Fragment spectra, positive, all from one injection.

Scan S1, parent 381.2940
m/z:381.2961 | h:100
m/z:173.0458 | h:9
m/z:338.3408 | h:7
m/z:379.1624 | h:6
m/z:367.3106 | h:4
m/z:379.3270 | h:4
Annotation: Ion formula probably C21H42NaO4+. Another ion of the same compound would help confirm this. RT 464 s.

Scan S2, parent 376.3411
m/z:341.3018 | h:100 | ann:C21H41O3+ (loss of H2O + NH3)
m/z:359.3095 | h:38
m/z:268.2678 | h:16
m/z:109.1011 | h:14 | ann:C8H13+
m/z:342.3059 | h:10
m/z:341.2507 | h:9
m/z:285.2715 | h:9
m/z:267.2661 | h:8 | ann:C18H35O+
m/z:360.3260 | h:8
m/z:229.2233 | h:8
Annotation: A weak lead: MG 18:0, C21H42O4, [M+NH4]+. A better scan would help confirm this. RT 470 s.

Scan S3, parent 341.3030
m/z:341.3019 | h:100 | ann:C21H41O3+ precursor
m/z:285.2788 | h:17 | ann:C18H37O2+ (loss of C3H4O)
m/z:95.0867 | h:15 | ann:C7H11+
m/z:210.0811 | h:9
m/z:137.1265 | h:9
m/z:339.1783 | h:5
Annotation: Ion formula probably C21H41O3+. RT 472 s.

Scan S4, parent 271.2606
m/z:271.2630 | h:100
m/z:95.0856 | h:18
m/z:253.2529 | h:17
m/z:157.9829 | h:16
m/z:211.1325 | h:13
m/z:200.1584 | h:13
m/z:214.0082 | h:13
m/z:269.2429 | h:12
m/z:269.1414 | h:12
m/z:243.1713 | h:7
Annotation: Ion formula probably C17H35O2+. A better scan would help confirm this. RT 476 s.

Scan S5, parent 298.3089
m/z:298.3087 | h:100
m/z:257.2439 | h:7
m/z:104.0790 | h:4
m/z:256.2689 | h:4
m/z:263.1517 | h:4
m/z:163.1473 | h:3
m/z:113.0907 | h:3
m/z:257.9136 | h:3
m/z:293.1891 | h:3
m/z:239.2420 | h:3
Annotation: Ion formula probably C19H40NO+. A better scan would help confirm this. RT 479 s.

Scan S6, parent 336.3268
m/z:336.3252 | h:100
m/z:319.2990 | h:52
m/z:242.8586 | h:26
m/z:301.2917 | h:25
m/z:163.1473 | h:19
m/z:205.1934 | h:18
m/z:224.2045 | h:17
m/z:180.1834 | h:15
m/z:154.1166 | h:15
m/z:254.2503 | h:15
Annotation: Ion formula probably C22H42NO+. A better scan would help confirm this. RT 481 s.

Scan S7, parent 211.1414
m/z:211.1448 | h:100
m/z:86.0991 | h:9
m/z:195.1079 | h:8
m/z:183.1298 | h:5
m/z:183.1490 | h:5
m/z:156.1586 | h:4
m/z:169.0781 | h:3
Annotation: Ion formula C11H19N2O2+; adduct and structure open. A better scan would help confirm this. RT 483 s.

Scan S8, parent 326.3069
m/z:285.2765 | h:100 | ann:C18H37O2+ (loss of C2H3N)
m/z:267.2669 | h:98 | ann:C18H35O+ (loss of C2H5NO)
m/z:123.1145 | h:31
m/z:303.2894 | h:27
m/z:268.2747 | h:26
m/z:286.2761 | h:21 | ann:C17H36NO2+ (loss of C3H4)
m/z:249.2564 | h:19 | ann:C18H33+ (loss of C2H7NO2)
m/z:83.0838 | h:13 | ann:C6H11+
m/z:97.1016 | h:12 | ann:C7H13+
m/z:287.2578 | h:12
Annotation: Ion formula probably C20H40NO2+. RT 492 s.

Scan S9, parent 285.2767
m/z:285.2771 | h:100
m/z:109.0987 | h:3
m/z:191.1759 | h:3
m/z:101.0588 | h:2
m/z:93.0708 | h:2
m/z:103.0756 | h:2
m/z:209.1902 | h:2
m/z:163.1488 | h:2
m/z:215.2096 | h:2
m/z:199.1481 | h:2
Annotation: Ion formula probably C18H37O2+. A better scan would help confirm this. RT 492 s.

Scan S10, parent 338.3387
m/z:338.3394 | h:100 | ann:C22H44NO+ precursor
m/z:321.3129 | h:17 | ann:C22H41O+ (loss of NH3)
m/z:303.3046 | h:4 | ann:C22H39+ (loss of H2O + NH3)
m/z:97.0643 | h:3 | ann:C6H9O+
m/z:109.0988 | h:3
m/z:254.2497 | h:3 | ann:C16H32NO+ (loss of C6H12)
m/z:95.0861 | h:3 | ann:C7H11+
m/z:304.3102 | h:2
m/z:100.0753 | h:2 | ann:C5H10NO+
m/z:163.1504 | h:2
Annotation: A weak lead: FA 22:1 amide, C22H43NO, [M+H]+. RT 505 s.

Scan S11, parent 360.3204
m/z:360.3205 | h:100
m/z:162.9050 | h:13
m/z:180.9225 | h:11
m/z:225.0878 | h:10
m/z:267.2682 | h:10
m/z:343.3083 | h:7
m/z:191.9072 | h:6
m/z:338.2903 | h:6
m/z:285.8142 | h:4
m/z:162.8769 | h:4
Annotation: Ion formula C22H43NNaO+; adduct and structure open. Another ion of the same compound would help confirm this. RT 506 s.

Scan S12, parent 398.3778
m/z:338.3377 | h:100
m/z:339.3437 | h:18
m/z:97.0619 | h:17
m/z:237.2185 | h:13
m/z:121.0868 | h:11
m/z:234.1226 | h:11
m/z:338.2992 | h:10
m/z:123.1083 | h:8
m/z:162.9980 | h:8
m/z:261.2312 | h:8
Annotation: Ion formula probably C24H49N2O2+. The selected precursor is its M+1 isotope peak. RT 506 s.

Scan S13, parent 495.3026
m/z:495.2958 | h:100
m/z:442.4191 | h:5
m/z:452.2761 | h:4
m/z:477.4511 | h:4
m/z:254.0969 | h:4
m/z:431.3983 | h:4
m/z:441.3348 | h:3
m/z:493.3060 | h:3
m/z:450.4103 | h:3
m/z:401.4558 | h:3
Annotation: Ion formula C29H45NaO3P+; adduct and structure open. Another ion of the same compound would help confirm this. RT 507 s.

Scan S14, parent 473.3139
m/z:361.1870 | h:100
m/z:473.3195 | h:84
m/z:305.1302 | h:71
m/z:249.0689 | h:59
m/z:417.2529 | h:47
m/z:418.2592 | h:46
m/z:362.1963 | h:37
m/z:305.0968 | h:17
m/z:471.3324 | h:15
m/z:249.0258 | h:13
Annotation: Ion C29H46O3P+, likely [M+H]+ of C29H45O3P; structure open. RT 507 s.

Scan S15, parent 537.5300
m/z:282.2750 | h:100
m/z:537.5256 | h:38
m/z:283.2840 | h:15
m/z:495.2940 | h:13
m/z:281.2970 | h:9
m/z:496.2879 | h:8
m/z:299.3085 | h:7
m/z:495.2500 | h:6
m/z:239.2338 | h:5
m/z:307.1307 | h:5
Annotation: Ion formula C34H69N2O2+; adduct and structure open. Much of the strong signal is not assigned to this ion. RT 508 s.

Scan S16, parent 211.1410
m/z:211.1446 | h:100 | ann:C11H19N2O2+ precursor
m/z:86.0975 | h:10 | ann:C5H12N+
m/z:175.0227 | h:6
Annotation: Ion C11H19N2O2+, likely [M+H]+ of C11H18N2O2; structure open. A better scan would help confirm this. RT 516 s.
Possible structures for C11H18N2O2 [M+H]+ (probability): Cyclo(proline-leucine), CC(C)CC1NC(=O)C2CCCN2C1=O (0.24) | CCCCC1NC(=O)C2CCCN2C1=O (0.03) | none of these (0.73)

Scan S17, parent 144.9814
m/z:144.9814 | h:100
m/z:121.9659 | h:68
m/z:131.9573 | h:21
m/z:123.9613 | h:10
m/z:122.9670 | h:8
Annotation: Reads as inorganic or metal-containing ion. RT 528 s.

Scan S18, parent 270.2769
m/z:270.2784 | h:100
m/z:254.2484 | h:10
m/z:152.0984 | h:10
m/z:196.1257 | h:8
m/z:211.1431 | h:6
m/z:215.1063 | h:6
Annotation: Ion formula probably C17H36NO+. A better scan would help confirm this. RT 530 s.

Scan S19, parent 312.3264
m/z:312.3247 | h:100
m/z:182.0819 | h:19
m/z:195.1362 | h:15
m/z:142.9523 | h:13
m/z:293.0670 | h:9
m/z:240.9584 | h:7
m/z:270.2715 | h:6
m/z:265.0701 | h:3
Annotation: Ion formula probably C20H42NO+. A better scan would help confirm this. RT 532 s.

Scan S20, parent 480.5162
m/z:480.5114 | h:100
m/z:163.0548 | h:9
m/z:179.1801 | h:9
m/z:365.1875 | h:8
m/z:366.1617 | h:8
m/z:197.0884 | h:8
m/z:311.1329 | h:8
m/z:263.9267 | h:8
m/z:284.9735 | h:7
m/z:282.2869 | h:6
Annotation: Ion formula probably C32H66NO+. A better scan would help confirm this. RT 534 s.

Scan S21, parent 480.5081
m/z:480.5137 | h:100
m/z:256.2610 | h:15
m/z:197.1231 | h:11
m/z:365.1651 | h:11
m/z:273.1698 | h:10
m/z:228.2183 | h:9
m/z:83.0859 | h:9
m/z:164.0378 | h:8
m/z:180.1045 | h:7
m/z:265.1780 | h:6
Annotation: Ion formula probably C32H66NO+. A better scan would help confirm this. RT 535 s.

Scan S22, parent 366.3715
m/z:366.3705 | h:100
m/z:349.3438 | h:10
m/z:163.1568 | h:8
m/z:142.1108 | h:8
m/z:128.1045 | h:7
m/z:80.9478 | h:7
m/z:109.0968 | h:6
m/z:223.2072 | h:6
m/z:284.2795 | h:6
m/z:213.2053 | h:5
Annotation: A weak lead: FA 24:1 amide, C24H47NO, [M+H]+. RT 537 s.

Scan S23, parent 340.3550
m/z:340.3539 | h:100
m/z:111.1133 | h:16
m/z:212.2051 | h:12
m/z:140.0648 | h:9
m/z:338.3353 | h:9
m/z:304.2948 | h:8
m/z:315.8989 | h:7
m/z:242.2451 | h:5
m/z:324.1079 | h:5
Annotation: Ion formula probably C22H46NO+. A better scan would help confirm this. RT 537 s.

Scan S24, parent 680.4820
m/z:663.4512 | h:100 | ann:C42H64O4P+ (loss of NH3)
m/z:495.2680 | h:64 | ann:C30H40O4P+
m/z:551.3239 | h:54 | ann:C34H48O4P+
m/z:439.2039 | h:51 | ann:C26H32O4P+
m/z:664.4521 | h:50 | ann:C41H63NO4P+ (loss of CH4)
m/z:383.1340 | h:35
m/z:327.0717 | h:32
m/z:496.2496 | h:32
m/z:608.3837 | h:30 | ann:C37H55NO4P+ (loss of C5H12)
m/z:607.3875 | h:27 | ann:C38H56O4P+ (loss of C4H11N)
Annotation: Ion formula probably C42H67NO4P+. Class: Organic phosphoric acids and derivatives. A better scan would help confirm this. RT 542 s.

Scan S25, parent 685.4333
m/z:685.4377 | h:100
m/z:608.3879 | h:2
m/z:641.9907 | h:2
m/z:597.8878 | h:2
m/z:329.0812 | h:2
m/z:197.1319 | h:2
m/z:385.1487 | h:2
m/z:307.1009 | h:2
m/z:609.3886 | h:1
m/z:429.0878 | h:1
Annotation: Ion formula C42H63NaO4P+; adduct and structure open. Another ion of the same compound would help confirm this. RT 542 s.

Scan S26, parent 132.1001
m/z:132.1002 | h:100 | ann:C6H14NO2+ precursor
m/z:86.0977 | h:40 | ann:C5H12N+ (loss of CH2O2)
m/z:121.9672 | h:15
Annotation: Ion C6H14NO2+, likely [M+H]+ of C6H13NO2; structure open. A better scan would help confirm this. RT 555 s.
Possible structures for C6H13NO2 [M+H]+ (probability): Isoleucine, CCC(C)C(N)C(=O)O (0.28) | Leucine, CC(C)CC(N)C(=O)O (0.04) | none of these (0.68)

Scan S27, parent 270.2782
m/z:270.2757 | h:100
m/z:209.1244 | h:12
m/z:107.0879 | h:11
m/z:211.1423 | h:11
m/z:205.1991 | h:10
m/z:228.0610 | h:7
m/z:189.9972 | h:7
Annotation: Ion formula probably C17H36NO+. A better scan would help confirm this. RT 562 s.

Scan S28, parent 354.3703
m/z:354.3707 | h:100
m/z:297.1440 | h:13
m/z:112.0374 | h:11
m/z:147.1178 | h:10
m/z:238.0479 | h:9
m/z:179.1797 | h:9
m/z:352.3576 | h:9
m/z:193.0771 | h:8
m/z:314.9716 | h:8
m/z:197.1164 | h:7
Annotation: Ion formula probably C23H48NO+. A better scan would help confirm this. RT 570 s.

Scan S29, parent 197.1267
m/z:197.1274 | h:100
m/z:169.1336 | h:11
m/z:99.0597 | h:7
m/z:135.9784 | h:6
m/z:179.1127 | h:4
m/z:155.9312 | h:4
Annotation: Ion formula probably C10H17N2O2+. RT 583 s.

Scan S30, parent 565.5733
m/z:310.3076 | h:100 | ann:C20H40NO+
m/z:282.2791 | h:70 | ann:C18H36NO+
m/z:565.5654 | h:58 | ann:C36H73N2O2+ precursor
m/z:299.3061 | h:33 | ann:C18H39N2O+
m/z:311.3073 | h:23 | ann:C19H39N2O+
m/z:281.2906 | h:19
m/z:310.2694 | h:14
m/z:281.2682 | h:12
m/z:283.2802 | h:12
m/z:233.1020 | h:10
Annotation: [M+H]+ of C36H72N2O2; probably N-[2-(hexadecanoylamino)ethyl]octadecanamide, CCCCCCCCCCCCCCCCCC(=O)NCCNC(=O)CCCCCCCCCCCCCCC or a near isomer. RT 584 s.
Possible structures for C36H72N2O2 [M+H]+ (probability): N-[2-(hexadecanoylamino)ethyl]octadecanamide, CCCCCCCCCCCCCCCCCC(=O)NCCNC(=O)CCCCCCCCCCCCCCC (0.71) | none of these (0.29)

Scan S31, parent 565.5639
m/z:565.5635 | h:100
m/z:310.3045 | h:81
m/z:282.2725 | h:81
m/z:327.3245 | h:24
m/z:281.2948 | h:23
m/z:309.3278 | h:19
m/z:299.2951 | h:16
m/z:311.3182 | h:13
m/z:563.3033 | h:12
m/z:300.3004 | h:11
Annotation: Ion formula C36H73N2O2+; adduct and structure open. A better scan would help confirm this. RT 585 s.

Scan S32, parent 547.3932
m/z:305.1371 | h:100 | ann:C17H21O5+
m/z:323.1446 | h:67 | ann:C17H23O6+
m/z:193.0118 | h:43 | ann:C9H5O5+
m/z:306.1441 | h:24
m/z:324.1501 | h:12
m/z:113.1380 | h:7
m/z:211.0233 | h:6 | ann:C9H7O6+
m/z:305.2856 | h:5 | ann:C21H37O+
m/z:196.8928 | h:5
m/z:431.3391 | h:5 | ann:C24H47O6+
Annotation: Ion C33H55O6+, likely [M+H]+ of C33H54O6; structure open. RT 591 s.
Possible structures for C33H54O6 [M+H]+ (probability): Tris(2-ethylhexyl)trimellitate, CCCCC(CC)COC(=O)c1ccc(C(=O)OCC(CC)CCCC)c(C(=O)OCC(CC)CCCC)c1 (0.30) | trioctyl benzene-1,2,4-tricarboxylate, CCCCCCCCOC(=O)c1ccc(C(=O)OCCCCCCCC)c(C(=O)OCCCCCCCC)c1 (0.14) | tris(6-methylheptyl) benzene-1,2,4-tricarboxylate, CC(C)CCCCCOC(=O)c1ccc(C(=O)OCCCCCC(C)C)c(C(=O)OCCCCCC(C)C)c1 (0.09) | trioctan-2-yl benzene-1,2,4-tricarboxylate, CCCCCCC(C)OC(=O)c1ccc(C(=O)OC(C)CCCCCC)c(C(=O)OC(C)CCCCCC)c1 (0.04) | none of these (0.43)

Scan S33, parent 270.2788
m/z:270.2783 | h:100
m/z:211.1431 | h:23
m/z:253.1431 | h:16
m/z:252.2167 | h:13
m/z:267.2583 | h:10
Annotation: Ion formula probably C17H36NO+. A better scan would help confirm this. RT 593 s.

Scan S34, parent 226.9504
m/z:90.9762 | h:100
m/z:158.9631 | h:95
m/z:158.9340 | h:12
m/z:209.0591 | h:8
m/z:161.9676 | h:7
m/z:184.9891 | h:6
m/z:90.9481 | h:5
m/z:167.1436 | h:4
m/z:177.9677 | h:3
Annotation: Reads as inorganic or metal-containing ion. RT 596 s.

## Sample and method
Source: Staphylococcus capitis
Mass spectrometer: maXis
Study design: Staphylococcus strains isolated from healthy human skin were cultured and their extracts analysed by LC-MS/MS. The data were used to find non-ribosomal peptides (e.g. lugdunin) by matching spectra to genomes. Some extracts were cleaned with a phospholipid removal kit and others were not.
Material: bacterial culture supernatant extract
Extract: methanol
Setting: healthy human skin isolate
Medium: Tryptic Soy Broth
Data set: Staphylococcus healthy skin isolates
